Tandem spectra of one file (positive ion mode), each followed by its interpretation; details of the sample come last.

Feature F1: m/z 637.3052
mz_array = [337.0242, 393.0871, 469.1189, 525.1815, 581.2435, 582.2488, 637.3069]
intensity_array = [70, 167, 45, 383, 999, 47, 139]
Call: Losses from the precursor: C4H8 to 581.2435. Tentative formulas, best first: C33H51O8P2+ (96% of fragment height). It comes off at 7.8 min.

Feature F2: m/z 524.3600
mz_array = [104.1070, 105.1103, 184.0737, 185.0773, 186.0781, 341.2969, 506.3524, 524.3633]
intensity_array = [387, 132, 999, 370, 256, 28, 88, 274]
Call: Best ion formula, uncertain: C26H53NO7P+. What was isolated is the M+2 isotope of that ion. Estimated probability 0.72. It comes off at 7.8 min.

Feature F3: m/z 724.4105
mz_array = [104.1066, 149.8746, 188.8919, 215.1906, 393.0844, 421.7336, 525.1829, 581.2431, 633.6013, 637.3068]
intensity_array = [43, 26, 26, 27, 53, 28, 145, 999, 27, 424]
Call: Tentative formulas, best first: C34H62NO15+ (60% of fragment height); C47H54N3O4+ (55% of fragment height). Top candidate: [M+NH4]+ of C34H58O15. Under C34H62NO15+: main product ions: 637.3068 C29H49O15+, 581.2431 C25H41O15+, 525.1829 C21H33O15+. It comes off at 7.9 min.

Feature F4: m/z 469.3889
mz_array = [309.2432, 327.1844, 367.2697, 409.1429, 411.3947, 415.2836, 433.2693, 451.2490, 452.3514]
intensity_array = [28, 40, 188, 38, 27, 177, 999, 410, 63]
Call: Best ion formula, uncertain: C28H53O5+. This scan alone may not settle the call. Some main peaks are unassigned, so the spectrum may be mixed. It comes off at 7.3 min.

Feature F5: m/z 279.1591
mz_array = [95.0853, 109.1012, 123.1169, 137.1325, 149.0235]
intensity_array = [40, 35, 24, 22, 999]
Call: [M+H]+ of C16H22O4; a weak lead is Dibutyl phthalate, CCCCOC(=O)c1ccccc1C(=O)OCCCC or something close to it. Class: Benzene and substituted derivatives. Estimated probability 0.52. It comes off at 7.2 min.
Fragment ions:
  95.0853 C7H11+
  149.0235 C8H5O3+
Candidates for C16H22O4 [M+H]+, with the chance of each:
  Dibutyl phthalate, CCCCOC(=O)c1ccccc1C(=O)OCCCC (0.52)
  Diisobutyl phthalate, CC(C)COC(=O)c1ccccc1C(=O)OCC(C)C (0.07)
  MEHP, CCCCC(CC)COC(=O)c1ccccc1C(=O)O (0.05)
  something else (0.36)

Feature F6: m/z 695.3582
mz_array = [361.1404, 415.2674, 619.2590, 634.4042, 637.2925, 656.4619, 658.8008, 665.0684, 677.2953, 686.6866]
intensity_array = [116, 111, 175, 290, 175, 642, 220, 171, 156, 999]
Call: Best ion formula, uncertain: C35H57N2O8P2+. Another ion of the same compound would help confirm this. Some main peaks are unassigned, so the spectrum may be mixed. It comes off at 7.9 min.

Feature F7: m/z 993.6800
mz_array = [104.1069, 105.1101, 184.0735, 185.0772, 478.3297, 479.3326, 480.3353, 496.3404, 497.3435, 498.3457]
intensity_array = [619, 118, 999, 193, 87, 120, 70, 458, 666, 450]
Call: Best ion formula, uncertain: C48H101N2O14P2+. What was isolated is the M+2 isotope of that ion. Estimated probability 0.73. It comes off at 7.6 min.

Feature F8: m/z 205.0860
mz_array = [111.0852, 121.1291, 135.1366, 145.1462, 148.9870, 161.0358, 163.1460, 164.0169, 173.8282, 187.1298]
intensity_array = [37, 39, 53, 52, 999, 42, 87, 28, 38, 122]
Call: Best ion formula, uncertain: C12H13O3+. This scan alone may not settle the call. Some main peaks are unassigned, so the spectrum may be mixed. It comes off at 7.4 min.

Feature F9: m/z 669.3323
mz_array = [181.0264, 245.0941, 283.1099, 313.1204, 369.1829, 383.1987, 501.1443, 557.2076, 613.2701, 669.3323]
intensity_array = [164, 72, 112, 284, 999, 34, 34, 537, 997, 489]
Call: Losses from the precursor: C4H8 to 613.2701. Tentative formulas, best first: C34H55O9P2+ (100% of fragment height). It comes off at 8.1 min.

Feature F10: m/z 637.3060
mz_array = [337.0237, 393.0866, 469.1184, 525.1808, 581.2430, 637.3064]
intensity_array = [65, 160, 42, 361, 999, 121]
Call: Best ion formula, uncertain: C33H51O8P2+. Another ion of the same compound would help confirm this. Estimated probability 0.73. It comes off at 8.1 min.
Fragment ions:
  337.0237 C11H15O8P2+
  393.0866 C15H23O8P2+
  469.1184 C21H27O8P2+
  525.1808 C25H35O8P2+
  581.2430 C29H43O8P2+
  637.3064 C33H51O8P2+ (precursor)

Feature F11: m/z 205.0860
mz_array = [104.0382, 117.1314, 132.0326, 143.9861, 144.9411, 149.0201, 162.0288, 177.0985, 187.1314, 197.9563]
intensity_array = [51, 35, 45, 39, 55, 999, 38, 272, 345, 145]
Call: Best ion formula, uncertain: C12H13O3+. This scan alone may not settle the call. Some main peaks are unassigned, so the spectrum may be mixed. It comes off at 7.3 min.

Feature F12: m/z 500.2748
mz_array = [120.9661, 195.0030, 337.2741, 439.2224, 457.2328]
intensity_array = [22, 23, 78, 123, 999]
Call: Tentatively the lipid LPE 18:2 (C23H44NO7P, [M+Na]+). Estimated probability 0.53. It comes off at 7.1 min.
Fragment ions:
  337.2741 C21H37O3+
  439.2224 C21H37NaO6P+
  457.2328 C21H39NaO7P+

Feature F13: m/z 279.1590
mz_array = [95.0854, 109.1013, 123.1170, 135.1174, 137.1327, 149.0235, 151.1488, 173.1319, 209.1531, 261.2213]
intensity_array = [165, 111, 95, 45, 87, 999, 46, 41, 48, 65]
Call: C16H23O4+; most likely C16H22O4 as [M+H]+. No structure assigned. Class: Benzene and substituted derivatives. Estimated probability 0.94. It comes off at 8.3 min.
Fragment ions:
  95.0854 C7H11+
  109.1013 C8H13+
  123.1170 C9H15+
  135.1174 C10H15+
  137.1327 C10H17+
  149.0235 C8H5O3+
  151.1488 C11H19+
  173.1319 C13H17+
  209.1531 C13H21O2+
Candidates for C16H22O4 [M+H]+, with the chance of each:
  Dibutyl phthalate, CCCCOC(=O)c1ccccc1C(=O)OCCCC (0.30)
  Diisobutyl phthalate, CC(C)COC(=O)c1ccccc1C(=O)OCC(C)C (0.07)
  MEHP, CCCCC(CC)COC(=O)c1ccccc1C(=O)O (0.05)
  something else (0.58)

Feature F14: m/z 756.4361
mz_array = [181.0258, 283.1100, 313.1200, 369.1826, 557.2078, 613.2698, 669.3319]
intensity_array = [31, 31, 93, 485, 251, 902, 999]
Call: Tentative formulas, best first: C48H58N3O5+ (96% of fragment height). It comes off at 8.2 min.

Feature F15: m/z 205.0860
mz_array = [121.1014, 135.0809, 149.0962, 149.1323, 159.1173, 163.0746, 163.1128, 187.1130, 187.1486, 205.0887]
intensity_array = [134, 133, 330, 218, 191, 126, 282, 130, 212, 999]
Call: Best ion formula, uncertain: C12H13O3+. It comes off at 7.3 min.

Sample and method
Source: Homo sapiens
Mass spectrometer: LTQ Velos ETD
Material: blood plasma
Method: LC-MS/MS lipidomics, positive mode
Clinical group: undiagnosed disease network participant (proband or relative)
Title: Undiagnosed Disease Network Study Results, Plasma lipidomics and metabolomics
